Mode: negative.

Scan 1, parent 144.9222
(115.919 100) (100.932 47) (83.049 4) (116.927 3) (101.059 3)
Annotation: Likely inorganic or metal-containing ion. RT 9.6 min. CE 21.5.

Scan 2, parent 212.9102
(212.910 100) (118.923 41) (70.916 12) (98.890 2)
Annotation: Likely inorganic or metal-containing ion. This scan alone may not settle the call. RT 9.5 min. CE 21.5.

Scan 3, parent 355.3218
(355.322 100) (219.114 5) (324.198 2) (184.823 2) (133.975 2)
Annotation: Ion formula probably C22H43O3-. RT 9.7 min. CE 21.5.

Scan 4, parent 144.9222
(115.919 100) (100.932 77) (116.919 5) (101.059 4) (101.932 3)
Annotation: Likely inorganic or metal-containing ion. RT 9.7 min. CE 21.5.

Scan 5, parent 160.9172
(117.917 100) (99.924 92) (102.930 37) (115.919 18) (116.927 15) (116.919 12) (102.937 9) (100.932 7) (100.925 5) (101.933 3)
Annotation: Likely inorganic or metal-containing ion. The spectrum may be mixed. RT 9.6 min. CE 21.5.

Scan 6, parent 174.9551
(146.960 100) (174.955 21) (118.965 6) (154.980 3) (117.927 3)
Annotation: Likely inorganic or metal-containing ion. RT 9.6 min. CE 21.5.

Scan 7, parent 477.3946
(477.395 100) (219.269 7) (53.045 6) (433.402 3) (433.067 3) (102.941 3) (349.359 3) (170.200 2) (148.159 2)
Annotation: Ion formula probably C30H53O4-. This scan alone may not settle the call. RT 9.5 min. CE 21.5.

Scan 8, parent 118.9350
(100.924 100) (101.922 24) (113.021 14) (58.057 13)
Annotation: Likely inorganic or metal-containing ion. The spectrum may be mixed. RT 9.7 min. CE 21.5.

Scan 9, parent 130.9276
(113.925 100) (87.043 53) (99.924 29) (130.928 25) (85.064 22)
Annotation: Likely inorganic or metal-containing ion. The spectrum may be mixed. RT 9.6 min. CE 21.5.

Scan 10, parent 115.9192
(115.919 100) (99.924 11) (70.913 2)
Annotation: Likely inorganic or metal-containing ion. This scan alone may not settle the call. RT 9.6 min. CE 21.5.

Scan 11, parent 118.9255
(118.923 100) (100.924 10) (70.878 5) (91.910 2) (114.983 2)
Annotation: Likely inorganic or metal-containing ion. The spectrum may be mixed. RT 9.8 min. CE 21.5.

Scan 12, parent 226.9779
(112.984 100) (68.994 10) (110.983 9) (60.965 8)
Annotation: Likely inorganic or metal-containing ion. RT 9.6 min. CE 21.5.

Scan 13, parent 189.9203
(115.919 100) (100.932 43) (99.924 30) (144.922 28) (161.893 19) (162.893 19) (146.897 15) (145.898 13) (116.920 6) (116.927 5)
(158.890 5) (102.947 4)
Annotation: Likely inorganic or metal-containing ion. RT 9.7 min. CE 21.5.

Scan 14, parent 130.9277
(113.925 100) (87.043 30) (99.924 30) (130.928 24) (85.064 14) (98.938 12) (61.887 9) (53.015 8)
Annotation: Likely inorganic or metal-containing ion. RT 9.7 min. CE 21.5.

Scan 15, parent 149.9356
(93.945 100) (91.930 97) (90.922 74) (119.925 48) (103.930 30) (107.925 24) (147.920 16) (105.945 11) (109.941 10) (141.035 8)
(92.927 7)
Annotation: Likely inorganic or metal-containing ion. RT 9.6 min. CE 21.5.

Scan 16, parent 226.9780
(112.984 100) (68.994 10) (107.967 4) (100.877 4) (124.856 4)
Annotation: Likely inorganic or metal-containing ion. RT 9.8 min. CE 21.5.

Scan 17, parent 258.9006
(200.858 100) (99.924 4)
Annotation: Likely inorganic or metal-containing ion. This scan alone may not settle the call. RT 9.6 min. CE 21.5.

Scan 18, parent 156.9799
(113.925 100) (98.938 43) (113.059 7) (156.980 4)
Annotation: Likely inorganic or metal-containing ion. RT 9.6 min. CE 21.5.

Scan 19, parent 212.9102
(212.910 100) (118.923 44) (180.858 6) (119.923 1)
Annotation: Likely inorganic or metal-containing ion. RT 9.7 min. CE 21.5.

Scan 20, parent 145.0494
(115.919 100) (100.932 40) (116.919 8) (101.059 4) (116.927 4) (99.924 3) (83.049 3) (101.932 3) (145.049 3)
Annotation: Likely inorganic or metal-containing ion. The spectrum may be mixed. RT 9.5 min. CE 21.5.

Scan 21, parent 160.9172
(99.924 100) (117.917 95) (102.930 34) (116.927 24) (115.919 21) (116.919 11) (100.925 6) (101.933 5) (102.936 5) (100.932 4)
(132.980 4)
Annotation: Likely inorganic or metal-containing ion. The spectrum may be mixed. RT 9.8 min. CE 21.5.

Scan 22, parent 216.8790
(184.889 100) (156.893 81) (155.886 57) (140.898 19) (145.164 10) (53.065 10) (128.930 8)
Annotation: Likely inorganic or metal-containing ion. RT 9.6 min. CE 21.5.

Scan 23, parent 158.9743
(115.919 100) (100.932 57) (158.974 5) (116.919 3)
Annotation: Likely inorganic or metal-containing ion. RT 9.6 min. CE 21.5.

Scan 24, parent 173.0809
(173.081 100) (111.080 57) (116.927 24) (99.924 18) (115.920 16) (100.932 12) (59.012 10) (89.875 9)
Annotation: Likely inorganic or metal-containing ion. This scan alone may not settle the call. RT 9.7 min. CE 21.5.

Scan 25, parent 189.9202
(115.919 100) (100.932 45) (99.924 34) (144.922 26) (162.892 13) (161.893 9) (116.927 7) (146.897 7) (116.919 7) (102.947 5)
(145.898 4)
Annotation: Likely inorganic or metal-containing ion. RT 9.5 min. CE 21.5.

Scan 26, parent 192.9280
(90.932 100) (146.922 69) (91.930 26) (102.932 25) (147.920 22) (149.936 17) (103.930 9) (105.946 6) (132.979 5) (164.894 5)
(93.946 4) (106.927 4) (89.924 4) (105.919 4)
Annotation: Likely inorganic or metal-containing ion. RT 9.5 min. CE 21.5.

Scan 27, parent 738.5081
(279.233 100)(C18H31O2-) (738.508 76)(C41H73NO8P- (precursor)) (152.995 6)(C3H6O5P-) (82.059 4) (458.266 3)
Annotation: C41H73NO8P-; most likely C41H74NO8P as [M-H]-. No structure assigned. RT 9.7 min. CE 21.5.
Structure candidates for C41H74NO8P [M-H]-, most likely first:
LNAPE 18:2/N-18:2, CCCCCC=CCC=CCCCCCCCC(=O)NCCOP(=O)(O)OCC(O)COC(=O)CCCCCCCC=CCC=CCCCCC (30%)
not listed (70%)

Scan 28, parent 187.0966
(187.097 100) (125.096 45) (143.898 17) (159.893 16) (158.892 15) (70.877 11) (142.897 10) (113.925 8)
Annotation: Likely inorganic or metal-containing ion. This scan alone may not settle the call. RT 9.6 min. CE 21.5.

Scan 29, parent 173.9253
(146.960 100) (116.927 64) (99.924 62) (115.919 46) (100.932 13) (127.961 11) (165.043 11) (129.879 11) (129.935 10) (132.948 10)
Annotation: Likely inorganic or metal-containing ion. RT 9.7 min. CE 21.5.

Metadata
Species: Solanum lycopersicum
Acquired on: Thermo Q Exactive Plus Orbitrap
Treatment: hypoxia (48 h waterlogging)
Material: roots
Method: C30 reversed phase, negative mode
Strain: Moneymaker
Extract: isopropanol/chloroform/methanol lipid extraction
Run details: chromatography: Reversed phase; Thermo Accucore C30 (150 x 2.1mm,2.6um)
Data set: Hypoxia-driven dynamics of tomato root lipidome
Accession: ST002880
